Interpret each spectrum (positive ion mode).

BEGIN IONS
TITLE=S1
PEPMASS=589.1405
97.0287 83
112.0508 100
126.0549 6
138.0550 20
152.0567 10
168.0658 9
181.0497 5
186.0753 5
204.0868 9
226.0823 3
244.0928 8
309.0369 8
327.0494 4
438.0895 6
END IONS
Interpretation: [M+H]+ of C19H25N8O12P; a weak lead is Nc1ccn(C2OC(COP(=O)(O)OC3C(CO)OC(n4cnc5c(=O)[nH]c(N)nc54)C3O)C(O)C2O)c(=O)n1 or something close to it. Likely class: Pyrimidine nucleotides. Retention 134 s.
Assigned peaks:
  97.0287: C5H5O2+
  112.0508: C4H6N3O+
  126.0549: C6H8NO2+
  152.0567: C5H6N5O+
  168.0658: C8H10NO3+
Ranked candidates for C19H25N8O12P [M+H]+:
  Nc1ccn(C2OC(COP(=O)(O)OC3C(CO)OC(n4cnc5c(=O)[nH]c(N)nc54)C3O)C(O)C2O)c(=O)n1 0.16
  Nc1ccn(C2OC(CO)C(OP(=O)(O)OCC3OC(n4cnc5c(=O)[nH]c(N)nc54)C(O)C3O)C2O)c(=O)n1 0.06
  N=c1ccn(C2OC(CO)C(O)C2OP(=O)(O)OCC2OC(n3cnc4c(O)nc(=N)[nH]c43)C(O)C2O)c(O)n1 0.03
  not listed 0.75

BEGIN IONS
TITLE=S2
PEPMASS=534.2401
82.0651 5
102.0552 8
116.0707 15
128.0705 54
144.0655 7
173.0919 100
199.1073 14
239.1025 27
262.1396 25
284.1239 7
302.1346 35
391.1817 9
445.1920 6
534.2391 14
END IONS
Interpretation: Low-mass fragments fit 173.0919 C7H13N2O3+, 144.0655 C6H10NO3+, 116.0707 C5H10NO2+, 102.0552 C4H8NO2+, 82.0651 C5H8N+. Retention 133 s.

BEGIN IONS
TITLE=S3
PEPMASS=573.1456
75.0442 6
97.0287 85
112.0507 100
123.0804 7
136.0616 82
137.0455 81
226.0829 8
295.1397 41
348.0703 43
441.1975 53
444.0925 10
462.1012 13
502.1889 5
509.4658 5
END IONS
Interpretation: Ion C19H26N8O11P+, likely [M+H]+ of C19H25N8O11P; structure open. Retention 134 s.
Assigned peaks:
  75.0442: C3H7O2+
  97.0287: C5H5O2+
  112.0507: C4H6N3O+
  136.0616: C5H6N5+
Ranked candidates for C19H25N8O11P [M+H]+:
  Nc1ccn(C2OC(COP(=O)(O)OC3C(CO)OC(n4cnc5c(N)ncnc54)C3O)C(O)C2O)c(=O)n1 0.06
  CpA, Nc1ccn(C2OC(CO)C(OP(=O)(O)OCC3OC(n4cnc5c(N)ncnc54)C(O)C3O)C2O)c(=O)n1 0.04
  not listed 0.90

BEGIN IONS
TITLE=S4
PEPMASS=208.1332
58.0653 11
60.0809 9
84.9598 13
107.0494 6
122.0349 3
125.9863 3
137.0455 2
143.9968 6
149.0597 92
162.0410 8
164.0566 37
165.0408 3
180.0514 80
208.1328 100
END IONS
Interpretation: Tentative composition C12H18NO2+. Retention 134 s.

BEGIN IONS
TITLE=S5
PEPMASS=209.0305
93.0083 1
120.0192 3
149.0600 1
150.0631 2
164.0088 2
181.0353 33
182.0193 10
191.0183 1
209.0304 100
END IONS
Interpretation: [M+H]+ of C7H4N4O4; a weak lead is 2,4-dihydroxy-6-pteridinecarboxylic acid, O=C(O)c1cnc2[nH]c(=O)[nH]c(=O)c2n1 or something close to it. Likely class: Pteridines and derivatives. Retention 132 s.
Assigned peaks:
  181.0353: C6H5N4O3+ loss of CO
  182.0193: C6H4N3O4+ loss of HCN
  209.0304: C7H5N4O4+ (precursor)
Ranked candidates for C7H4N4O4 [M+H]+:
  2,4-dihydroxy-6-pteridinecarboxylic acid, O=C(O)c1cnc2[nH]c(=O)[nH]c(=O)c2n1 0.41
  2,4-dioxo-1H-pteridine-7-carboxylic acid, O=C(O)c1cnc2c(=O)[nH]c(=O)[nH]c2n1 0.21
  4,7-dioxo-3,8-dihydropteridine-6-carboxylic acid, O=C(O)c1nc2c(=O)[nH]cnc2[nH]c1=O 0.04
  not listed 0.34

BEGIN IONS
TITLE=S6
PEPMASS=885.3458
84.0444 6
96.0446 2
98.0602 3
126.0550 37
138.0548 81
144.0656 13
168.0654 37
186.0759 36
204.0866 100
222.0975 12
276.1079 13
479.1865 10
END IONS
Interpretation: Low-mass fragments fit 144.0656 C6H10NO3+, 84.0444 C4H6NO+. Retention 133 s.

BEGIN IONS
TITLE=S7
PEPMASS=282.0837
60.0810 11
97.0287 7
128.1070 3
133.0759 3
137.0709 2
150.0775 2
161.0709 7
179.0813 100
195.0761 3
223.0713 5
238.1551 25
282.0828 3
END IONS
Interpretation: Ion C10H12N5O5+, likely [M+H]+ of C10H11N5O5; structure open. A better scan would help confirm this. Retention 136 s.
Assigned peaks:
  97.0287: C5H5O2+
  161.0709: C9H9N2O+
  179.0813: C9H11N2O2+
  282.0828: C10H12N5O5+ (precursor)
Ranked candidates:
  Nc1nc2c(nc3n2C2OC(CO3)C(O)C2O)c(=O)[nH]1 as [M+H]+ 0.14
  8-hydroxyguanosine, Nc1nc2c([nH]c(=O)n2C2OC(CO)C(O)C2O)c(=O)[nH]1 as [M+H-H2O]+ 0.11
  not listed 0.75

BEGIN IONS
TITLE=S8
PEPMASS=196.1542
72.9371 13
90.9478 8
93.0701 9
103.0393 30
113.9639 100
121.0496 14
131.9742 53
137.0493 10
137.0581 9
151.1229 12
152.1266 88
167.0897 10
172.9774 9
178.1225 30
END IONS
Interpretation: Likely inorganic or metal-containing ion. A better scan would help confirm this. Retention 135 s.

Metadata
Species named by the depositors: Cyanobacteria
Instrument: Q Exactive
Preparation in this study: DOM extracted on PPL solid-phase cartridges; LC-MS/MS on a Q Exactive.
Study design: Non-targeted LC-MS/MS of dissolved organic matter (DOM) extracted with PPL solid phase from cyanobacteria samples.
Material: dissolved organic matter PPL extract
Extract: PPL solid phase extraction
Study: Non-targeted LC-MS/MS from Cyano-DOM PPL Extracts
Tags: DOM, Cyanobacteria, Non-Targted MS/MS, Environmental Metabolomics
